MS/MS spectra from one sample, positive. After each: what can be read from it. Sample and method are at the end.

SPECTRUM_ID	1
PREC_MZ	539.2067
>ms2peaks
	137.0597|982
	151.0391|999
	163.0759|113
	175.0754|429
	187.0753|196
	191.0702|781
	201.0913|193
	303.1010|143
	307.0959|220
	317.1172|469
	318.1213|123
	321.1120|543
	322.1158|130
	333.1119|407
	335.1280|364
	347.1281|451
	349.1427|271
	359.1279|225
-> Formula candidates: C33H31O7+, score 0.90; C25H35N2O9S+, score 0.08. Under C33H31O7+: fragment formulas: 359.1279 C23H19O4+, 349.1427 C22H21O4+, 347.1281 C22H19O4+, 335.1280 C21H19O4+, 333.1119 C21H17O4+, 321.1120 C20H17O4+, 317.1172 C21H17O3+, 307.0959 C19H15O4+, 303.1010 C20H15O3+, 201.0913 C13H13O2+, 191.0702 C11H11O3+, 187.0753 C12H11O2+, 175.0754 C11H11O2+, 163.0759 C10H11O2+, 151.0391 C8H7O3+, 137.0597 C8H9O2+. Retention time: 3.6 min.

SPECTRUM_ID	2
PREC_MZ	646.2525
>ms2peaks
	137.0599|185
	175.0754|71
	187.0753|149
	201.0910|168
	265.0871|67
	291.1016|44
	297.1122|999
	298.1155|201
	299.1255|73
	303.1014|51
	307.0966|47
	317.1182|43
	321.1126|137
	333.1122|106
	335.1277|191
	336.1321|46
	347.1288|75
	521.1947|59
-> Formula candidates: C36H37N3NaO7+, score 0.10. Small ions: 137.0599 C8H9O2+. Retention time: 3.6 min.

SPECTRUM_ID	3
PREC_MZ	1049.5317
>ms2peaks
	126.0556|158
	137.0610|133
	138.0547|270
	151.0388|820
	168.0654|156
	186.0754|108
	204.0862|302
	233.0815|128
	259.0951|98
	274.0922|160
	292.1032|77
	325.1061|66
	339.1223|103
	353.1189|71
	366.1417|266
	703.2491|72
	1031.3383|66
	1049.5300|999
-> C52H82NaO20+; most likely C52H82O20 as [M+Na]+. No structure assigned. Another ion of the same compound would help confirm this. (p = 0.89). Retention time: 3.8 min.
Peaks:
- 151.0388: C8H7O3+
- 233.0815: C13H13O4+
- 259.0951: C13H16NaO4+
- 339.1223: C20H19O5+
- 366.1417: C29H18+•
- 1049.5300: precursor

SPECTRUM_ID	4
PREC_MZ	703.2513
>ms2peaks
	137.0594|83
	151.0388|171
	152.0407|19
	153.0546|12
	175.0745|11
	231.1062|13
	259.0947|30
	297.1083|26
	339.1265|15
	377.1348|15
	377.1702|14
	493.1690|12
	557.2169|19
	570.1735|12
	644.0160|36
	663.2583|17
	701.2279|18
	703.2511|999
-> Ion formula probably C40H40NaO10+. This scan alone may not settle the call. (p = 0.69). Retention time: 3.8 min.
Peaks:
- 137.0594: C8H9O2+
- 151.0388: C8H7O3+
- 153.0546: C8H9O3+
- 259.0947: C13H16NaO4+
- 339.1265: C11H24NaO10+
- 703.2511: precursor
Possible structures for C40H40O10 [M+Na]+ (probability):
- 0.27 Ramonanin B, (rel)-, C=C1C(c2ccc(O)c(OC)c2)OC(c2ccc(O)c(OC)c2)C12CCC1=C(C2)C(c2ccc(O)c(OC)c2)OC1c1ccc(O)c(OC)c1
- 0.03 C=C1C(c2ccc(O)c(OC)c2)OC(c2ccc(O)c(OC)c2)C12CCC1=C(C2)C(c2ccc(O)c(CO)c2)OC1c1ccc(O)c(CO)c1
- 0.70 other

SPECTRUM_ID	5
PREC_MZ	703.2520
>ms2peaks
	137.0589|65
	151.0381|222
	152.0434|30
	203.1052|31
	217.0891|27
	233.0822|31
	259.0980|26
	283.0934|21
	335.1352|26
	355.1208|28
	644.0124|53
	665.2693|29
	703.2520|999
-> Ion formula probably C40H40NaO10+. This scan alone may not settle the call. Retention time: 3.9 min.

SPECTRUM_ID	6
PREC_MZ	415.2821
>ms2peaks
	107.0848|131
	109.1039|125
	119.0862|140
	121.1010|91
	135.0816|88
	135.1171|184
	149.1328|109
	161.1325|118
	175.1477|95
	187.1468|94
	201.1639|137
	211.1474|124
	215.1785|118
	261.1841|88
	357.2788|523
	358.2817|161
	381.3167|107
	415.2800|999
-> [M+Na]+ of C24H40O4; probably ChenoDeoxyCholic acid, CC(CCC(=O)O)C1CCC2C3C(O)CC4CC(O)CCC4(C)C3CCC12C or a near isomer. (p = 0.87). Retention time: 3.9 min.
Peaks:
- 107.0848: C8H11+
- 119.0862: C9H11+
- 121.1010: C9H13+
- 135.1171: C10H15+
- 149.1328: C11H17+
- 161.1325: C12H17+
- 175.1477: C13H19+
- 201.1639: C15H21+
- 211.1474: C16H19+
- 357.2788: C24H37O2+ (loss of H3NaO2)
Possible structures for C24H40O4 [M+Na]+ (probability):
- 0.30 Deoxycholic acid, CC(CCC(=O)O)C1CCC2C3CCC4CC(O)CCC4(C)C3CC(O)C12C
- 0.08 ChenoDeoxyCholic acid, CC(CCC(=O)O)C1CCC2C3C(O)CC4CC(O)CCC4(C)C3CCC12C
- 0.05 CC(CCC(=O)O)C1CCC2C3CCC4CC(O)CCC4(C)C3C(O)CC12C
- 0.03 CC(CCC(=O)O)C1CC(O)C2C3CCC4CC(O)CCC4(C)C3CCC12C
- 0.54 other

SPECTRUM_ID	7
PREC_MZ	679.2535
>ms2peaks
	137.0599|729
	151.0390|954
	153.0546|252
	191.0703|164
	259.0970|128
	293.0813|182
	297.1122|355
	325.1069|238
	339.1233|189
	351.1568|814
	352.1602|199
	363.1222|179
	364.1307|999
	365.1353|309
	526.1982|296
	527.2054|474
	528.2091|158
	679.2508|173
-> Formula candidates: C26H44N2NaO17+, score 0.11. Small ions: 153.0546 C8H9O3+, 137.0599 C8H9O2+. Retention time: 4.2 min.

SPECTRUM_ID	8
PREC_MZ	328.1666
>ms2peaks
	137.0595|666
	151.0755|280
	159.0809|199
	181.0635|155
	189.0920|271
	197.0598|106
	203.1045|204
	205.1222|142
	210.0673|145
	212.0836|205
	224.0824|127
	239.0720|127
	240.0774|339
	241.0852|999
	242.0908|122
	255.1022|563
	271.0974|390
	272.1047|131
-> Likely calcium adduct ion: CaC14H28N2O4+. (p = 0.60). Retention time: 4.2 min.

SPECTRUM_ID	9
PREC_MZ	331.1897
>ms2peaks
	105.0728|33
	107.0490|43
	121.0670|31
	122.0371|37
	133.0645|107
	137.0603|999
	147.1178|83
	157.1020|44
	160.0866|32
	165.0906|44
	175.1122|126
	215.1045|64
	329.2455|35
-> Likely dihydroguaiaretic acid, COc1cc(CC(C)C(C)Cc2ccc(O)c(OC)c2)ccc1O (C20H26O4, [M+H]+). Likely class: Dibenzylbutane lignans. (p = 0.72). Retention time: 4.4 min.
Peaks:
- 107.0490: C7H7O+ hydroxybenzyl
- 133.0645: C9H9O+
- 137.0603: C8H9O2+ (piece *Cc1ccc(O)c(OC)c1)
- 147.1178: C11H15+
- 157.1020: C12H13+
- 165.0906: C10H13O2+ (piece *C(C)Cc1ccc(O)c(OC)c1)
- 175.1122: C12H15O+
Possible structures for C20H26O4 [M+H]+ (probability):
- 0.72 dihydroguaiaretic acid, COc1cc(CC(C)C(C)Cc2ccc(O)c(OC)c2)ccc1O
- 0.28 other

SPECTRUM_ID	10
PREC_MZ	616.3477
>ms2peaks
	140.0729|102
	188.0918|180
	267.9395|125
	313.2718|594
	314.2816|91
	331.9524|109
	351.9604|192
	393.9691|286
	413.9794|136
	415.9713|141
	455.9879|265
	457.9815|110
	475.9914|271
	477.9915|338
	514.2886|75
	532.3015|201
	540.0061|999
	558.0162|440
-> C27H55NO12P+; most likely C27H54NO12P as [M+H]+. No structure assigned. Some main peaks are unassigned, so the spectrum may be mixed. Retention time: 4.7 min.

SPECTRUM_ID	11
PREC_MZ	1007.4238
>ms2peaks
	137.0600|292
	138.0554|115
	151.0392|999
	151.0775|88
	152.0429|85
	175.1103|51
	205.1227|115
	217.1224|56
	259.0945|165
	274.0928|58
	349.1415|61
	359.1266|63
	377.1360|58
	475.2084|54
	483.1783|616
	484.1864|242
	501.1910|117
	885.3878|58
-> Small ions: 138.0554 C7H8NO2+, 137.0600 C8H9O2+. Retention time: 4.7 min.

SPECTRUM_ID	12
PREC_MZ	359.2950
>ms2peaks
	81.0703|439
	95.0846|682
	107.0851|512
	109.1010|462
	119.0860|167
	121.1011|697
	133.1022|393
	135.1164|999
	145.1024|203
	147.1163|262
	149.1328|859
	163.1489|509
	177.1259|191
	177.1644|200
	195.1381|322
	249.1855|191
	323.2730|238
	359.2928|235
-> [M+H-H2O]+ of C24H40O3; best candidate, uncertain: Lithocholic acid, CC(CCC(=O)O)C1CCC2C3CCC4CC(O)CCC4(C)C3CCC12C. Likely class: Steroids and steroid derivatives. (p = 0.60). Retention time: 5.2 min.
Peaks:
- 81.0703: C6H9+
- 95.0846: C7H11+
- 107.0851: C8H11+
- 109.1010: C8H13+
- 119.0860: C9H11+
- 121.1011: C9H13+
- 133.1022: C10H13+
- 135.1164: C10H15+
- 147.1163: C11H15+
- 149.1328: C11H17+
- 163.1489: C12H19+
- 177.1644: C13H21+
- 195.1381: C12H19O2+
- 249.1855: C16H25O2+
- 323.2730: C24H35+ (loss of 2 H2O)
- 359.2928: precursor
Possible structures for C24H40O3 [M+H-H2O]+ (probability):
- 0.60 Lithocholic acid, CC(CCC(=O)O)C1CCC2C3CCC4CC(O)CCC4(C)C3CCC12C
- 0.04 CC(CCC(=O)O)C1CCC2C3CCC4CCCC(O)C4(C)C3CCC12C
- 0.03 7alpha-Hydroxy-5beta-cholan-24-oic Acid, CC(CCC(=O)O)C1CCC2C3C(O)CC4CCCCC4(C)C3CCC12C
- 0.33 other

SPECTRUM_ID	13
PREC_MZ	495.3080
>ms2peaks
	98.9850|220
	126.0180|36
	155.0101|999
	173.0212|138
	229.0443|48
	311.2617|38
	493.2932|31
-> C24H48O8P+; most likely C24H47O8P as [M+H]+. No structure assigned. Likely class: Glycerophospholipids. (p = 0.96). Retention time: 5.7 min.
Peaks:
- 98.9850: H4O4P+
- 155.0101: C3H8O5P+
- 173.0212: C3H10O6P+

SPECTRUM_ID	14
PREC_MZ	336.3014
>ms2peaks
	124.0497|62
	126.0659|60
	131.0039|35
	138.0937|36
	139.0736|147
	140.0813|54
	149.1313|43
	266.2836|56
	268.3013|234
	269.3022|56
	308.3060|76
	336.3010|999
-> Precursor loses CO to 308.3060. Small ions: 126.0659 C5H8N3O+. Retention time: 5.9 min.

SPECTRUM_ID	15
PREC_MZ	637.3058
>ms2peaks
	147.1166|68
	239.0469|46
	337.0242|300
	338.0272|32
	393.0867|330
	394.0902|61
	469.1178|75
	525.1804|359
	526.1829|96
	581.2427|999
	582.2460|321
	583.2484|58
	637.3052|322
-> Ion formula probably C33H51O8P2+. (p = 0.58). Retention time: 6.8 min.
Peaks:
- 147.1166: C11H15+
- 239.0469: C11H12O4P+
- 337.0242: C11H15O8P2+
- 393.0867: C15H23O8P2+
- 469.1178: C21H27O8P2+
- 525.1804: C25H35O8P2+
- 581.2427: C29H43O8P2+ (loss of C4H8)
- 637.3052: precursor
Possible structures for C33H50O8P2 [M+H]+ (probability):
- 0.47 CC(C)(C)c1ccc(OP2(=O)OCC3(CO2)COP(=O)(Oc2ccc(C(C)(C)C)cc2C(C)(C)C)OC3)c(C(C)(C)C)c1
- 0.53 other

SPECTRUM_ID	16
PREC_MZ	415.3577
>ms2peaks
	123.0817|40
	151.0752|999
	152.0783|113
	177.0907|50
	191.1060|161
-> C28H47O2+; most likely C28H46O2 as [M+H]+. No structure assigned. Likely class: Prenol lipids. (p = 0.70). Retention time: 7.2 min.
Peaks:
- 151.0752: C9H11O2+
- 177.0907: C11H13O2+
- 191.1060: C12H15O2+
Possible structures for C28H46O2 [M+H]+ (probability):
- 0.28 CC(C)=CCCC(C)CCCC(C)CCCC1(C)CCc2cc(O)c(C)c(C)c2O1
- 0.13 CC(C)=CCCC(C)CCCC(C)CCCC1(C)CCc2c(C)c(O)cc(C)c2O1
- 0.59 other

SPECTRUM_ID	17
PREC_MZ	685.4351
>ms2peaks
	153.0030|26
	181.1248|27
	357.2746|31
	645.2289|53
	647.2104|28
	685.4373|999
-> Ion formula C42H63NaO4P+; adduct and structure open. Another ion of the same compound would help confirm this. Retention time: 7.7 min.

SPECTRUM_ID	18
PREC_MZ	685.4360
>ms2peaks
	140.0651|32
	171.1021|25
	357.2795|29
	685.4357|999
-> Ion formula C42H63NaO4P+; adduct and structure open. Another ion of the same compound would help confirm this. Retention time: 7.7 min.

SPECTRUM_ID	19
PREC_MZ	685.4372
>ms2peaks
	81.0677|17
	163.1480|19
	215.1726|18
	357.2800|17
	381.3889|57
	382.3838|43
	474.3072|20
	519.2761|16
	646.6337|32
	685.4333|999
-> Ion formula probably C42H63NaO4P+. Another ion of the same compound would help confirm this. Retention time: 7.8 min.

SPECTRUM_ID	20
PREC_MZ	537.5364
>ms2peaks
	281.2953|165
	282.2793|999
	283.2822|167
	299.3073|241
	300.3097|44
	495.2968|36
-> Tentatively N-[2-(hexadecanoylamino)ethyl]hexadecanamide, CCCCCCCCCCCCCCCC(=O)NCCNC(=O)CCCCCCCCCCCCCCC or a related isomer (C34H68N2O2, [M+H]+). This scan alone may not settle the call. (p = 0.52). Retention time: 7.9 min.
Peaks:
- 281.2953: C18H37N2+
- 282.2793: C18H36NO+
Possible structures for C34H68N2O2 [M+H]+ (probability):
- 0.52 N-[2-(hexadecanoylamino)ethyl]hexadecanamide, CCCCCCCCCCCCCCCC(=O)NCCNC(=O)CCCCCCCCCCCCCCC
- 0.48 other

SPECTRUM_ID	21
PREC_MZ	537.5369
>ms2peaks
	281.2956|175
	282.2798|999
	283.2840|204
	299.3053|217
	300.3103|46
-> Tentatively N-[2-(hexadecanoylamino)ethyl]hexadecanamide, CCCCCCCCCCCCCCCC(=O)NCCNC(=O)CCCCCCCCCCCCCCC or a related isomer (C34H68N2O2, [M+H]+). (p = 0.68). Retention time: 8.0 min.
Peaks:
- 281.2956: C18H37N2+
- 282.2798: C18H36NO+
- 299.3053: C18H39N2O+
Possible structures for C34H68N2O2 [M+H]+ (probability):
- 0.68 N-[2-(hexadecanoylamino)ethyl]hexadecanamide, CCCCCCCCCCCCCCCC(=O)NCCNC(=O)CCCCCCCCCCCCCCC
- 0.32 other

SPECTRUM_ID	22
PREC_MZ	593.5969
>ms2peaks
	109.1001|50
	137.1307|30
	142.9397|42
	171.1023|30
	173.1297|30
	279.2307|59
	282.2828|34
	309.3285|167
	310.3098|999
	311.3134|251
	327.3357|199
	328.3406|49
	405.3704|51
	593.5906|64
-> Tentatively CCCCCCCCCCCCCCCCCC(=O)NCCNC(=O)CCCCCCCCCCCCCCCCC or a related isomer (C38H76N2O2, [M+H]+). This scan alone may not settle the call. (p = 0.68). Retention time: 8.0 min.
Peaks:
- 310.3098: C20H40NO+
Possible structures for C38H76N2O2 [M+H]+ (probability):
- 0.68 CCCCCCCCCCCCCCCCCC(=O)NCCNC(=O)CCCCCCCCCCCCCCCCC
- 0.04 N-(2-aminoethyl)-N-octadecanoyloctadecanamide, CCCCCCCCCCCCCCCCCC(=O)N(CCN)C(=O)CCCCCCCCCCCCCCCCC
- 0.28 other

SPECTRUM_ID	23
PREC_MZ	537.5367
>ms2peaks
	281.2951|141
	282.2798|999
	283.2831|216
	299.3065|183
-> Tentatively N-[2-(hexadecanoylamino)ethyl]hexadecanamide, CCCCCCCCCCCCCCCC(=O)NCCNC(=O)CCCCCCCCCCCCCCC or a related isomer (C34H68N2O2, [M+H]+). Likely class: Fatty Acyls. (p = 0.68). Retention time: 8.0 min.
Peaks:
- 281.2951: C18H37N2+
- 282.2798: C18H36NO+
- 299.3065: C18H39N2O+
Possible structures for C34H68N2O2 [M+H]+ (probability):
- 0.68 N-[2-(hexadecanoylamino)ethyl]hexadecanamide, CCCCCCCCCCCCCCCC(=O)NCCNC(=O)CCCCCCCCCCCCCCC
- 0.32 other

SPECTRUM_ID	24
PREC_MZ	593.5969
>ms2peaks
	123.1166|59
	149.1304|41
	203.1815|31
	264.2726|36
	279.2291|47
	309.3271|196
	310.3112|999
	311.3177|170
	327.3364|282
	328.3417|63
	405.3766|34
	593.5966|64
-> [M+H]+ of C38H76N2O2; probably CCCCCCCCCCCCCCCCCC(=O)NCCNC(=O)CCCCCCCCCCCCCCCCC or a near isomer. Likely class: Fatty Acyls. (p = 0.75). Retention time: 8.0 min.
Peaks:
- 123.1166: C9H15+
- 309.3271: C20H41N2+
- 310.3112: C20H40NO+
- 327.3364: C20H43N2O+
- 593.5966: precursor
Possible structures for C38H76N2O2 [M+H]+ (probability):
- 0.75 CCCCCCCCCCCCCCCCCC(=O)NCCNC(=O)CCCCCCCCCCCCCCCCC
- 0.25 other

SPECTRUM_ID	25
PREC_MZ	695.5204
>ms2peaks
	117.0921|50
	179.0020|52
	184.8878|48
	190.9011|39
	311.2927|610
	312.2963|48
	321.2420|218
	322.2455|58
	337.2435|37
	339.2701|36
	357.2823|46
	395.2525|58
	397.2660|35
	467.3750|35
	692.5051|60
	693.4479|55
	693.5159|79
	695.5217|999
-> Ion formula probably C42H72NaO6+. This scan alone may not settle the call. Retention time: 8.2 min.
